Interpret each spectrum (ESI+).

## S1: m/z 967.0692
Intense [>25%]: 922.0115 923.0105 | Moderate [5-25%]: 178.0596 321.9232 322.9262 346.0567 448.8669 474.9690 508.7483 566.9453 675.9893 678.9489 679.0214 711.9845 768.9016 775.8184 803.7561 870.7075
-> Neutral losses: C2H7N to 922.0115. No confident formula. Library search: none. Retention 0.9 min.

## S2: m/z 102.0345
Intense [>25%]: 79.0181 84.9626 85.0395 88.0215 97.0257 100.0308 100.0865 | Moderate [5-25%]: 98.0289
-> Best ion formula, uncertain: C7H4N+. Possibly formed in the source. Some main peaks are unassigned, so the spectrum may be mixed. Retention 0.9 min.

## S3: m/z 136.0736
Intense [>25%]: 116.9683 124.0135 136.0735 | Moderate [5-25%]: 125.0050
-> Best ion formula, uncertain: C6H11NNaO+. This ion alone may not settle the call. Retention 1.6 min.

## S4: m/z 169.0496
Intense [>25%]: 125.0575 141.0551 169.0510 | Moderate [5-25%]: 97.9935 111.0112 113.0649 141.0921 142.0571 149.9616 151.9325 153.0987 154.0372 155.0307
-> Best ion formula, uncertain: C8H9O4+. This scan alone may not settle the call. Retention 2.2 min.

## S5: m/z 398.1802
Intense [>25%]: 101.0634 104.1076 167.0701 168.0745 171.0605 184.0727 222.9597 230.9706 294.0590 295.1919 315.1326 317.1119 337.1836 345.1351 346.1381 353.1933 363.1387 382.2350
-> By mass alone: 104.1076 C5H14NO+. Commonly read as 104.1076 (choline), though other structures fit. No confident formula. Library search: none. Retention 2.4 min.

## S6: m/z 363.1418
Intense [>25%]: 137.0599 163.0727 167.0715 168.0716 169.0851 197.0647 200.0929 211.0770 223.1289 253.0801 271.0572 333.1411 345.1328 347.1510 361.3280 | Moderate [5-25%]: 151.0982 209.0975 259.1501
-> Neutral losses: H2O to 345.1328. No confident formula. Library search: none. Retention 2.4 min.

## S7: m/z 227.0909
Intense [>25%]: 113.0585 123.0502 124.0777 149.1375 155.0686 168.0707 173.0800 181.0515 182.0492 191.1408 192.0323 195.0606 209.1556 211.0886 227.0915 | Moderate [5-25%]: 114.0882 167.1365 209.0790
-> Ion formula C11H15O5+; adduct and structure open. This scan alone may not settle the call. Some main peaks are unassigned, so the spectrum may be mixed. Retention 2.5 min.

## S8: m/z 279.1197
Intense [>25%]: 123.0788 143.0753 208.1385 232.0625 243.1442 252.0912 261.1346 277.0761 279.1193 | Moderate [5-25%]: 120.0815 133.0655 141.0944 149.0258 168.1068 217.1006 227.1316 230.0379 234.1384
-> Neutral losses: HCl to 243.1442. No confident formula. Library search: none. Retention 2.5 min.

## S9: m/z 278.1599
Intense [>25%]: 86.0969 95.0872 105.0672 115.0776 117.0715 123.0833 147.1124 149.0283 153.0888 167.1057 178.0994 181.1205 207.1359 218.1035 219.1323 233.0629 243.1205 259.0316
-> By mass alone: 86.0969 C5H12N+. Commonly read as 86.0969 (leucine or isoleucine immonium), though other structures fit. No confident formula. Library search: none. Retention 2.6 min.

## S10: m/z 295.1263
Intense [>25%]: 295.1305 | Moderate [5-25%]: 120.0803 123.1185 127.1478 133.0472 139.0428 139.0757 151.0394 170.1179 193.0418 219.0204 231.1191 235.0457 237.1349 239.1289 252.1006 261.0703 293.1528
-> Best ion formula, uncertain: C14H19N2O5+. This ion alone may not settle the call. Retention 2.6 min.

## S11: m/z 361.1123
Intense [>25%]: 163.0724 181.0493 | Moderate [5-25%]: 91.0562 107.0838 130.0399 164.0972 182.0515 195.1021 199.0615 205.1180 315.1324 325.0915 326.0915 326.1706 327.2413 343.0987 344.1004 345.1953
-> Best ion formula, uncertain: C15H21O10+. This ion alone may not settle the call. Estimated probability 0.74. Retention 3.0 min.
Annotated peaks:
  325.0915: C15H17O8+
  199.0615: C9H11O5+
  195.1021: C11H15O3+
  181.0493: C9H9O4+

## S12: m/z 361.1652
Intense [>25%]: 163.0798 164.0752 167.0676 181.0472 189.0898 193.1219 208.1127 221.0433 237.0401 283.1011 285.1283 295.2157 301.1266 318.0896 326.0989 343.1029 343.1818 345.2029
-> Ion formula C20H25O6+; adduct and structure open. This scan alone may not settle the call. Some main peaks are unassigned, so the spectrum may be mixed. Retention 3.0 min.

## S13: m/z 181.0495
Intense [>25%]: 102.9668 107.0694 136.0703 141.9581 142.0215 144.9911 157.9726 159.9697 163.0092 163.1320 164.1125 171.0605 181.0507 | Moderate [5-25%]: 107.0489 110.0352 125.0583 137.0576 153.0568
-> Best ion formula, uncertain: C9H9O4+. This scan alone may not settle the call. Some main peaks are unassigned, so the spectrum may be mixed. Retention 3.0 min.

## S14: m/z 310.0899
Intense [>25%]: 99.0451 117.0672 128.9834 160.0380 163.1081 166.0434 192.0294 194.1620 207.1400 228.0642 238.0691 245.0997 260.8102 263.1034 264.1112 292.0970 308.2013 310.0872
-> By mass alone: 99.0451 C5H7O2+. No confident formula. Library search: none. Retention 3.2 min.

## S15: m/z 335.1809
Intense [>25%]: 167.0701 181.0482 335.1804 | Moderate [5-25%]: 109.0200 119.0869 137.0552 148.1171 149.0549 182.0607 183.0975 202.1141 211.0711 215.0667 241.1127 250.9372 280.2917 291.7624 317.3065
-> Best ion formula, uncertain: C17H28NaO5+. This ion alone may not settle the call. Retention 3.5 min.

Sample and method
Sample origin: Homo sapiens
Instrument: maXis
Sample metadata: material: skin swab, Foot; time: week 9; method: C18 positive ESI, maXis Q-TOF; clinical group: healthy; treatment: personal products resumed
Dataset: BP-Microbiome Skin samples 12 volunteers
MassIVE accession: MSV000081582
